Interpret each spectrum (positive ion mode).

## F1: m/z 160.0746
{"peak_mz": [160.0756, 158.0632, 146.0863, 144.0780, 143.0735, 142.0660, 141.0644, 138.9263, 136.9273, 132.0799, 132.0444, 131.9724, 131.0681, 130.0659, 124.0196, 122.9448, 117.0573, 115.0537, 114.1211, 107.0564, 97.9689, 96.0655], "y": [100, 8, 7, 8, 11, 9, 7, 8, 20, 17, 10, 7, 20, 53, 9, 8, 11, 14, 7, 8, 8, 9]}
Composition C10H10NO+; not identified further. This scan alone may not settle the call. Retention 0.6 min.

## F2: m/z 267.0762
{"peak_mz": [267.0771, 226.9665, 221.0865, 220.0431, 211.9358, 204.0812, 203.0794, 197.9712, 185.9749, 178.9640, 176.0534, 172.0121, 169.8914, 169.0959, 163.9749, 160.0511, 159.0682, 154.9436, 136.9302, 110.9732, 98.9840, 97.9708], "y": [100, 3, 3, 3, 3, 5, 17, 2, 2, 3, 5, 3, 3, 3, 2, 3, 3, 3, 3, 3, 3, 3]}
Best ion formula, uncertain: C10H16N2NaO3S+. This scan alone may not settle the call. Retention 0.6 min.

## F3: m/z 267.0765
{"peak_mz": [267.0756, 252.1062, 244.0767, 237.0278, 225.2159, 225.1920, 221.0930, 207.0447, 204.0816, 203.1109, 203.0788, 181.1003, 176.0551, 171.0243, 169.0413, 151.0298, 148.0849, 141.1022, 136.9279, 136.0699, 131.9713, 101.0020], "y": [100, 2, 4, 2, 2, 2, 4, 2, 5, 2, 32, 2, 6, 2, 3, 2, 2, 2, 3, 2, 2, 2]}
Best ion formula, uncertain: C10H16N2NaO3S+. This scan alone may not settle the call. Retention 0.6 min.
Chance of each structure for C10H16N2O3S [M+Na]+: Cyclo(L-Pro-OMet), C[S+]([O-])CCC1NC(=O)C2CCCN2C1=O, p=22% | not listed, p=78%
Assigned peaks: 267.0756 C10H16N2NaO3S+ (precursor) | 237.0278 C8H10N2NaO3S+ | 207.0447 C9H12NaO2S+ | 203.0788 C9H12N2NaO2+ | 151.0298 C5H8N2NaS+ | 141.1022 C7H13N2O+ | 131.9713 CH3NNaO3S+ | 101.0020 C2H6NaOS+

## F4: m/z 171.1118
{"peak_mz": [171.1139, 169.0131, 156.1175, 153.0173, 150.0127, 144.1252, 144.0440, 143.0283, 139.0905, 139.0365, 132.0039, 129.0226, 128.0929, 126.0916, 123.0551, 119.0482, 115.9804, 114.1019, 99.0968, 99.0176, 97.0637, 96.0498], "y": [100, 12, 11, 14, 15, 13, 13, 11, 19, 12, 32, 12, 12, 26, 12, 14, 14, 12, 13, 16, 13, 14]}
Best ion formula, uncertain: C8H15N2O2+. This scan alone may not settle the call. Some main peaks are unassigned, so the spectrum may be mixed. Retention 1.0 min.

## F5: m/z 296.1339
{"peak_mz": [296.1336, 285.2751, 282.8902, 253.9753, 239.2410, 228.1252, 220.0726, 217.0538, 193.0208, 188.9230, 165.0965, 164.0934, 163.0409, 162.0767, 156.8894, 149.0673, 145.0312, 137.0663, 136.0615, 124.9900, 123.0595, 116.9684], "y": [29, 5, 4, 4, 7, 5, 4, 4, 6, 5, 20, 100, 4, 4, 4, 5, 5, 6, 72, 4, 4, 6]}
Best ion formula, uncertain: C12H18N5O4+. This scan alone may not settle the call. Retention 1.2 min.
Chance of each structure for C12H17N5O4 [M+H]+: N6,N6-Dimethyladenosine, CN(C)c1ncnc2c1ncn2C1OC(CO)C(O)C1O, p=13% | n6-ethyladenosine, CCNc1ncnc2c1ncn2C1OC(CO)C(O)C1O, p=4% | not listed, p=83%
Assigned peaks: 296.1336 C12H18N5O4+ (precursor) | 164.0934 C7H10N5+

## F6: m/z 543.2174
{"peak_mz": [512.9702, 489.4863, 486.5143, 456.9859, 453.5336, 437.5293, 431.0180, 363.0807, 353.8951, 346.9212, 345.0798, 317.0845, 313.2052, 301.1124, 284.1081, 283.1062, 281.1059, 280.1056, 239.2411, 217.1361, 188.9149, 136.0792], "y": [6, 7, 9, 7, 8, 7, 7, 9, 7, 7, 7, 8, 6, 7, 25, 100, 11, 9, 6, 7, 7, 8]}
Composition C28H32N4NaO6+; not identified further. This scan alone may not settle the call. Retention 2.0 min.
Assigned peaks: 363.0807 C19H16NaO6+

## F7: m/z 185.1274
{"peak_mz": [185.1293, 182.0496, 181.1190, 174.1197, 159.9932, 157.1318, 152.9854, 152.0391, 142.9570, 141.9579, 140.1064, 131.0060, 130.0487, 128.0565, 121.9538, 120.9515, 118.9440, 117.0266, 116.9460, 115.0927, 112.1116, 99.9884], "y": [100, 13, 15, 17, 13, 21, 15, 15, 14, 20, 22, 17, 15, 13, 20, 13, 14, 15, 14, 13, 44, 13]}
Best ion formula, uncertain: C9H17N2O2+. This scan alone may not settle the call. Some main peaks are unassigned, so the spectrum may be mixed. Retention 2.4 min.

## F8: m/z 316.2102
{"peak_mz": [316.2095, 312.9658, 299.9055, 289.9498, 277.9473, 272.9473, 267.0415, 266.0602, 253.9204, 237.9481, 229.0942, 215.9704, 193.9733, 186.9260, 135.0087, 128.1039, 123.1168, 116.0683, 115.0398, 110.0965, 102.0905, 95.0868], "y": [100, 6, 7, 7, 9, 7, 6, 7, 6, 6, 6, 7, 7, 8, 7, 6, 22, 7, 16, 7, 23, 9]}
Best ion formula, uncertain: C16H30NO5+. This spectrum alone may not be enough to confirm it. Retention 2.6 min.

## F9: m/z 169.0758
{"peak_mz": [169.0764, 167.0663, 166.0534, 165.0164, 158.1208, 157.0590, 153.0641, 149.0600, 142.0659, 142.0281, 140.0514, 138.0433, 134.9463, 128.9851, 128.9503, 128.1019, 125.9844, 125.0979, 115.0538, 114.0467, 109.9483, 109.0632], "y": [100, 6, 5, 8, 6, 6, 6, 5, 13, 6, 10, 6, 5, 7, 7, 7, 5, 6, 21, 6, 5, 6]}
Composition C11H9N2+; not identified further. This scan alone may not settle the call. Retention 3.0 min.

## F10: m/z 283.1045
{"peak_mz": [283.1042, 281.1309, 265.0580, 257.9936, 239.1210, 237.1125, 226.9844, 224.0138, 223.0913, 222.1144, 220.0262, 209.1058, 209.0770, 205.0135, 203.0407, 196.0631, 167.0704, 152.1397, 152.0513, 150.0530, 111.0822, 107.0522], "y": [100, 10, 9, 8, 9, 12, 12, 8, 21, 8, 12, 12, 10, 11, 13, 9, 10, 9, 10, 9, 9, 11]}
Composition C14H16N2NaO3+; not identified further. Another ion of the same compound would help confirm this. Retention 3.1 min.

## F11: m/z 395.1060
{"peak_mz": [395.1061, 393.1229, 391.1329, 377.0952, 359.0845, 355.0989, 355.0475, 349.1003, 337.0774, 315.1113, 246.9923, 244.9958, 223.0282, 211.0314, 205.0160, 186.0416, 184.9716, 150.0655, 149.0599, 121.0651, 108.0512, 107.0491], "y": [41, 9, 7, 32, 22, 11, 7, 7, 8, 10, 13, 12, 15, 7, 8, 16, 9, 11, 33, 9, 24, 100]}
Mass differences fit H2O to 377.0952, 2 H2O to 359.0845. Ranked ion formulas (unconfirmed): C12H19N4O11+ (score 0.14, explains 89%). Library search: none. Retention 3.1 min.

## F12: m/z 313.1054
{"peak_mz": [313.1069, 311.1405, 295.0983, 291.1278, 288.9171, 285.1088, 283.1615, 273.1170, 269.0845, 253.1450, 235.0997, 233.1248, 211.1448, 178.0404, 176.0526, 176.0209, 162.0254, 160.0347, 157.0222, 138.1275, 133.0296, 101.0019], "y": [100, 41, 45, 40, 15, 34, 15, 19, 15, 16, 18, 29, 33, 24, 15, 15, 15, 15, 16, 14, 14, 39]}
Mass differences fit CO to 285.1088. Formula: undetermined. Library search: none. Retention 3.4 min.

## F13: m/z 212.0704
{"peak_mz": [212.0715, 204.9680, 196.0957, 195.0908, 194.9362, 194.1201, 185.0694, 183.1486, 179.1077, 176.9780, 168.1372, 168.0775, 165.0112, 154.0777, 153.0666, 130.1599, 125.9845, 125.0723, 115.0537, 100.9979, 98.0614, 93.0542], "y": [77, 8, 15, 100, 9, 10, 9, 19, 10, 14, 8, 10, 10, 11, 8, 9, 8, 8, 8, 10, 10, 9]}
Small ions: 125.0723 C6H9N2O+, 98.0614 C5H8NO+. Formula: undetermined. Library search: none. Retention 3.5 min.

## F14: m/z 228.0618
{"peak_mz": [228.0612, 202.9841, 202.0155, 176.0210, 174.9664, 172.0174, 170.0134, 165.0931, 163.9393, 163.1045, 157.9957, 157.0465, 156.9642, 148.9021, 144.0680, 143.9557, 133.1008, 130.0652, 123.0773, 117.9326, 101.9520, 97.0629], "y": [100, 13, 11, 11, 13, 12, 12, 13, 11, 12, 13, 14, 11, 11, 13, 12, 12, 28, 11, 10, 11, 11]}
Composition C11H11NNaO3+; not identified further. Another ion of the same compound would help confirm this. Retention 3.7 min.

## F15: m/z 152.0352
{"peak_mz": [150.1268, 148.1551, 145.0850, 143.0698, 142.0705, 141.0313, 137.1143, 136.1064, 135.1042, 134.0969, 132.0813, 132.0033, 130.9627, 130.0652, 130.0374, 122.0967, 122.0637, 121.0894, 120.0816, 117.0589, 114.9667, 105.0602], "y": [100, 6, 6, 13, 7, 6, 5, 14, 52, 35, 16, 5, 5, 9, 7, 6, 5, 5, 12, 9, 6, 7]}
Formula: undetermined. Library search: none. Retention 3.7 min.

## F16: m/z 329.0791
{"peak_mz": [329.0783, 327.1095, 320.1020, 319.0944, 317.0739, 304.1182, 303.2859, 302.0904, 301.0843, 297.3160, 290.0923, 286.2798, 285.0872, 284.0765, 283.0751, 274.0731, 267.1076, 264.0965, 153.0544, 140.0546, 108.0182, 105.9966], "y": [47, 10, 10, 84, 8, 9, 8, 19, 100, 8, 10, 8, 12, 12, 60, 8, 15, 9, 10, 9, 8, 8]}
Mass differences fit CO to 301.0843, CO2 to 285.0872. Formula: undetermined. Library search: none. Retention 3.8 min.

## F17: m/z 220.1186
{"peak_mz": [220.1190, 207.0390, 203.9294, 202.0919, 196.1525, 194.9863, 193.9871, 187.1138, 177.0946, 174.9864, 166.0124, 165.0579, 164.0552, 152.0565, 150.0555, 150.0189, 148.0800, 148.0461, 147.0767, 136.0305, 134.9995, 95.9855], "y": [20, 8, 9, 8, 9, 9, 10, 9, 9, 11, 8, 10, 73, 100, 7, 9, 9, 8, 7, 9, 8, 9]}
Likely formula C10H13N5O ([M+H]+, ion C10H14N5O+). This scan alone may not settle the call. Retention 3.9 min.
Chance of each structure for C10H13N5O [M+H]+: 8-oxo-isopentenyladenine, CC(C)=CCNc1ncnc2[nH]c(=O)[nH]c12, p=38% | 6-(3-methylbut-2-enylimino)-3,5-dihydropurin-2-one, CC(C)=CCN=C1NC(=O)NC2=NC=NC21, p=16% | not listed, p=46%
Assigned peaks: 220.1190 C10H14N5O+ (precursor) | 164.0552 C6H6N5O+ | 152.0565 C5H6N5O+

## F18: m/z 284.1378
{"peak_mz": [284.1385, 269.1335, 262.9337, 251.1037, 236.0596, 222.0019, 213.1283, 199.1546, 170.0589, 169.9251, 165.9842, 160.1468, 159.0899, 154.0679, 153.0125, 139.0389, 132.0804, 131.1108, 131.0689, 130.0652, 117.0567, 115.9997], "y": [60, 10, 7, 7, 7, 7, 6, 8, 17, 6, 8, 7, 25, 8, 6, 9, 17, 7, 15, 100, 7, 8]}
[M+H]+ of C16H17N3O2; probably cyclo(L-Trp-L-Pro), O=C1NC(Cc2c[nH]c3ccccc23)C(=O)N2CCCC12 or a near isomer. Class: Carboxylic acids and derivatives. This scan alone may not settle the call. Retention 4.0 min.
Chance of each structure for C16H17N3O2 [M+H]+: cyclo(L-Trp-L-Pro), O=C1NC(Cc2c[nH]c3ccccc23)C(=O)N2CCCC12, p=90% | not listed, p=10%
Assigned peaks: 284.1385 C16H18N3O2+ (precursor) | 213.1283 C15H17O+ | 170.0589 C11H8NO+ | 159.0899 C10H11N2+ | 132.0804 C9H10N+ | 130.0652 C9H8N+

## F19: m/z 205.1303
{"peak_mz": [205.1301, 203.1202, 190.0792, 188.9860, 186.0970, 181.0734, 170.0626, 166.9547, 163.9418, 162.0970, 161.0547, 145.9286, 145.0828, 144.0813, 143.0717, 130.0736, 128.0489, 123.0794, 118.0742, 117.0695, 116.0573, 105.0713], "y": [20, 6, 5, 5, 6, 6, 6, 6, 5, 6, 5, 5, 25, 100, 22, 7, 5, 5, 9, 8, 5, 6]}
Best ion formula, uncertain: C10H18N2NaO+. This scan alone may not settle the call. Some main peaks are unassigned, so the spectrum may be mixed. Retention 4.4 min.

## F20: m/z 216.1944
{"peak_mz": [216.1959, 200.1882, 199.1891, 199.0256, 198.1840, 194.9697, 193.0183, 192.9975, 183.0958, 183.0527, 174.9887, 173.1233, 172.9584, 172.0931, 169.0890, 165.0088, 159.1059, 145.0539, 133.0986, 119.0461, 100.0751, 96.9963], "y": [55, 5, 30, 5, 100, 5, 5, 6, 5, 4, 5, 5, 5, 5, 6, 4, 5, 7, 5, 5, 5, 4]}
Likely formula C12H25NO2 ([M+H]+, ion C12H26NO2+). This scan alone may not settle the call. Retention 4.6 min.
Assigned peaks: 216.1959 C12H26NO2+ (precursor) | 198.1840 C12H24NO+ | 100.0751 C5H10NO+

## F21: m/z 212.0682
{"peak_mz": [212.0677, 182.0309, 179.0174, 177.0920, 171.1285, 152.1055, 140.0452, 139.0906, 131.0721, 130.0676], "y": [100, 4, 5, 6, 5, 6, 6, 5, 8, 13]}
Best ion formula, uncertain: C11H11NNaO2+. Retention 5.1 min.

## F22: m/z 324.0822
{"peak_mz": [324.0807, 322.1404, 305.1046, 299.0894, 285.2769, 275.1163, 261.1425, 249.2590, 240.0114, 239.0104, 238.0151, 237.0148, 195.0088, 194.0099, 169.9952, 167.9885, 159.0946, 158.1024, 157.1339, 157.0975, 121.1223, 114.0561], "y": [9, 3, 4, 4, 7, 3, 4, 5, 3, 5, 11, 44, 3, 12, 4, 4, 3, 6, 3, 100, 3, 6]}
Small ions: 114.0561 C5H8NO2+. Ranked ion formulas (unconfirmed): C13H14N3O7+ (score 0.09, explains 64%). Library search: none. Retention 5.6 min.

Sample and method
Organism: Actinomyces meyeri
Mass spectrometer: maXis
Material: biofilm extract
Dataset: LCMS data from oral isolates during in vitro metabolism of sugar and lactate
Tags: oral bacteria
